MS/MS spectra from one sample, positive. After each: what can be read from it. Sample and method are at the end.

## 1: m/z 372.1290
245.081 37 C14H13O4+
273.076 37 C15H13O5+ (loss of CH9NO4)
273.112 36
291.087 55 C15H15O6+ (loss of CH7NO3)
309.099 52 C15H17O7+ (loss of CH5NO2)
319.082 49 C16H15O7+ (loss of 2 H2O + NH3)
319.119 48
337.093 91 C16H17O8+ (loss of H2O + NH3)
337.130 54
355.102 100
-> Composition C16H22NO9+; not identified further. Eluted at 2.0 min.

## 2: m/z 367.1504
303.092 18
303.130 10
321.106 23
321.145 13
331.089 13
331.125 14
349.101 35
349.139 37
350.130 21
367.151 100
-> No confident match or formula. Eluted at 2.0 min.

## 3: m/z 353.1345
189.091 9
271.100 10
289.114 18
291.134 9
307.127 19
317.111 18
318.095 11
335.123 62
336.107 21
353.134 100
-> Composition C16H21N2O7+; not identified further. This scan alone may not settle the call. Eluted at 2.0 min.

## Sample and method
Source given for the study: environmental samples
MS platform: Q Exactive
Preparation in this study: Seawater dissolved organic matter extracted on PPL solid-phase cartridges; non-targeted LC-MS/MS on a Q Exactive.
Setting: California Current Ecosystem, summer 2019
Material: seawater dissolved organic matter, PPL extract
Extract: PPL solid-phase extraction
Project: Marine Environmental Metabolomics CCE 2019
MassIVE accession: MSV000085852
